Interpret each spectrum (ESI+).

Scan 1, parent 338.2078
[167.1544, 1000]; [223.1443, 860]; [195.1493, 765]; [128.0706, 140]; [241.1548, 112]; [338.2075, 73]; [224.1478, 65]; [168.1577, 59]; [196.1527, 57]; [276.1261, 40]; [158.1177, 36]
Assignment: Likely formula C17H27N3O4 ([M+H]+, ion C17H28N3O4+). Class: Carboxylic acids and derivatives. RT = 2.5 min

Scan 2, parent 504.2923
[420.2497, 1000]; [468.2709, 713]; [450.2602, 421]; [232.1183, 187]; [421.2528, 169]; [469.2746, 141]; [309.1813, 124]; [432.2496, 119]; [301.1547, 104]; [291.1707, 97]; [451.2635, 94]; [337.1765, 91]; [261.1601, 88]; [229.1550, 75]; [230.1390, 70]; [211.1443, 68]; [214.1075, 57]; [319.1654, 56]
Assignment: Neutral losses: 2 H2O to 468.2709, 3 H2O to 450.2602. RT = 2.5 min

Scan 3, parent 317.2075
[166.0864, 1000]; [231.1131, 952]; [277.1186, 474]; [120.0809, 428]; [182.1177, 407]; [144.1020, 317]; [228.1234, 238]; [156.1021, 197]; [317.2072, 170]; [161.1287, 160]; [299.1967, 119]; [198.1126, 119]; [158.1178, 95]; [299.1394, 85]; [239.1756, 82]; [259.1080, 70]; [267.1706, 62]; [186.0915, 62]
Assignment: Neutral losses: H2O to 299.1967. Likely formula C15H28N2O5 ([M+H]+, ion C15H29N2O5+). A better scan would help confirm this. RT = 2.5 min

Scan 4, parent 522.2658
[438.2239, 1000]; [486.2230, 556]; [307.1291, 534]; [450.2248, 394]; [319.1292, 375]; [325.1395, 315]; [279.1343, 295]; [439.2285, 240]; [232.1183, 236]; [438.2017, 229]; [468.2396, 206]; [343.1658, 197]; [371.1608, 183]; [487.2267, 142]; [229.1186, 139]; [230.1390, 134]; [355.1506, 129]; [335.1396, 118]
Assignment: No annotation. RT = 2.5 min

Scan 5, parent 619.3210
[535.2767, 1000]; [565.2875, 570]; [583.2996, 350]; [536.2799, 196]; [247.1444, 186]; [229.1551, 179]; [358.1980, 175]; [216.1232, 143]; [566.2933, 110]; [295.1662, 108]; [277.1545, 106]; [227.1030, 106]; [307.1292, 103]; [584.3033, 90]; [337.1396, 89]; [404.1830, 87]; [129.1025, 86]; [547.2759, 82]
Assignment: Neutral losses: 2 H2O to 583.2996. Fragments with one fitting formula: 129.1025 C6H13N2O+. RT = 2.5 min

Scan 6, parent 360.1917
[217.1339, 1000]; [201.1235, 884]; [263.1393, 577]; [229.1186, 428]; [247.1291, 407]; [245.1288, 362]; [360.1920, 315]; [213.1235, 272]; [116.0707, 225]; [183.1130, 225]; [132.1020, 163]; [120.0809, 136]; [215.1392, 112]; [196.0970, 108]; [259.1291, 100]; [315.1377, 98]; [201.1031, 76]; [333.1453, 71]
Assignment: Likely calcium adduct ion: CaC15H32N2O5+. RT = 2.6 min

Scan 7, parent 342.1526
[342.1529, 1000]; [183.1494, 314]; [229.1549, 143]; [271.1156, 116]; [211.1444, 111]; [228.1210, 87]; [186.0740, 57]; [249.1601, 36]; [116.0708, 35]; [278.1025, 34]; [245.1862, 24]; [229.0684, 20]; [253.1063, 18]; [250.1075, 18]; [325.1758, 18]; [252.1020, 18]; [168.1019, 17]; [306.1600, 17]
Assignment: Ion formula C14H25NNaO7+; adduct and structure open. Another ion of the same compound would help confirm this. RT = 2.6 min

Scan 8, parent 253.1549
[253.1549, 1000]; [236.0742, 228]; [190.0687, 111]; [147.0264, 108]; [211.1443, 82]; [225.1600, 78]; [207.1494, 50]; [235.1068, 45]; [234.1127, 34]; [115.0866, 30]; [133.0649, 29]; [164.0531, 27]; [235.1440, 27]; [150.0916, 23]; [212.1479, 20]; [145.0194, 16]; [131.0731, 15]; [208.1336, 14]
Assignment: Neutral losses: H2O to 235.1440, CO to 225.1600, C2H2O to 211.1443, CH2O2 to 207.1494. Ion formula C13H21N2O3+; adduct and structure open. A better scan would help confirm this. RT = 2.7 min

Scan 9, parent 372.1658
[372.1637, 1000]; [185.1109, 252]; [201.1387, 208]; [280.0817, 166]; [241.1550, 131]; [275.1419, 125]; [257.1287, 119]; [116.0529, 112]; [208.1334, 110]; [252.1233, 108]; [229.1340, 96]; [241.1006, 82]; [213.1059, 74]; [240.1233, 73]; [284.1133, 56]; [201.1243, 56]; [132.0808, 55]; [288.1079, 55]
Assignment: Neutral losses: C5H8O4 to 240.1233. Ion formula C17H26NO8+; adduct and structure open. A better scan would help confirm this. RT = 2.7 min

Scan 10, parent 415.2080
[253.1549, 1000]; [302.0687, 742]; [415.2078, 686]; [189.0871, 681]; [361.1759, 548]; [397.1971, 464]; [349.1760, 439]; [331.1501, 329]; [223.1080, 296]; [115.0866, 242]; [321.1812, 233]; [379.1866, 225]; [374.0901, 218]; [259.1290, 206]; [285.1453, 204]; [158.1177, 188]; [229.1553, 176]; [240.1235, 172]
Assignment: Neutral losses: H2O to 397.1971, 2 H2O to 379.1866, 3 H2O to 361.1759, C6H10O5 to 253.1549. Likely formula C19H30N2O8 ([M+H]+, ion C19H31N2O8+). RT = 2.7 min

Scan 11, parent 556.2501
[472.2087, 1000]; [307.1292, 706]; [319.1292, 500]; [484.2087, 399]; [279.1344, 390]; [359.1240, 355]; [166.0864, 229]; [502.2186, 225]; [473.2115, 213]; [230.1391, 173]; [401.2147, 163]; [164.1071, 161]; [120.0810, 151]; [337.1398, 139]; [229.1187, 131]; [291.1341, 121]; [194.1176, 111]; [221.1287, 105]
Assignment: Neutral losses: 3 H2O to 502.2186. Likely formula C25H37N3O11 ([M+H]+, ion C25H38N3O11+). A better scan would help confirm this. RT = 2.7 min

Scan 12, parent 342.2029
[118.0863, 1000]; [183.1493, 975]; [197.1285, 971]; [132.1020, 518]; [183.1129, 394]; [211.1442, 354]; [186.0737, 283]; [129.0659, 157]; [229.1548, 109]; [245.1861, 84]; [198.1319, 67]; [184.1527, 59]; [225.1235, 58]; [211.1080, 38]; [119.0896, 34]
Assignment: Likely formula C16H27N3O5 ([M+H]+, ion C16H28N3O5+). RT = 2.7 min

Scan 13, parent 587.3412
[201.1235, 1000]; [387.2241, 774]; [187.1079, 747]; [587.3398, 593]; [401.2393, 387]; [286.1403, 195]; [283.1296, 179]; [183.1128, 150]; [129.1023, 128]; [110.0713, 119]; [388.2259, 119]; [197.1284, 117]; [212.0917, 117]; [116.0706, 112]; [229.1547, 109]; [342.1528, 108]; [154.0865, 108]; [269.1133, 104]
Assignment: Fragments with one fitting formula: 154.0865 C8H12NO2+, 129.1023 C6H13N2O+, 116.0706 C5H10NO2+, 110.0713 C5H8N3+. Tentative formulas, best first: C26H47N6O9+, score 0.20. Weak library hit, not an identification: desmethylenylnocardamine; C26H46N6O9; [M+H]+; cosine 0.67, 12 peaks. RT = 2.7 min

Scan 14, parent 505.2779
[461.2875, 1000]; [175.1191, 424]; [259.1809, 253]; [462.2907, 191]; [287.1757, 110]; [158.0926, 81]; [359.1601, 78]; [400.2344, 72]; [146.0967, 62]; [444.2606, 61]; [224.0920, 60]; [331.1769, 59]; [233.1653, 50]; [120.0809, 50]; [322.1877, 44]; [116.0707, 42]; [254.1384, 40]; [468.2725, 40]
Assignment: Neutral losses: CO2 to 461.2875. Likely formula C24H36N6O6 ([M+H]+, ion C24H37N6O6+). RT = 2.7 min

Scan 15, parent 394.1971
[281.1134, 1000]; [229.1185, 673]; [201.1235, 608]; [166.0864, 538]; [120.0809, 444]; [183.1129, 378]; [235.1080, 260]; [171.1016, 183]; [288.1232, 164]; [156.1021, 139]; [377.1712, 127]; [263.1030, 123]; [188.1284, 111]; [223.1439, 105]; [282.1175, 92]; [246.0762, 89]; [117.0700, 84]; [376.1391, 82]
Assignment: Neutral losses: NH3 to 377.1712. Tentatively Leu-Asp-Phe, CC(C)CC(N)C(=O)NC(CC(=O)O)C(=O)NC(Cc1ccccc1)C(=O)O or a related isomer (C19H27N3O6, [M+H]+). RT = 2.7 min

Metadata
Source: Actinobacteria bacterium OK006
Acquired on: Q Exactive
Study design: Bacterial isolates from Populus trees were each grown in R2A medium, and their culture supernatants were profiled by LC-MS/MS. The study surveys the metabolite output of 153 isolates, with culture medium blanks as controls.
Material: culture supernatant
Method: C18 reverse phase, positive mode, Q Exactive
Strain: Actinobacteria bacterium OK006
Extract: methanol-water (1:1)
Medium: R2A
Project: Populus trees 153 microbial isolates
Keywords: Populus tree, Plant-microbiome
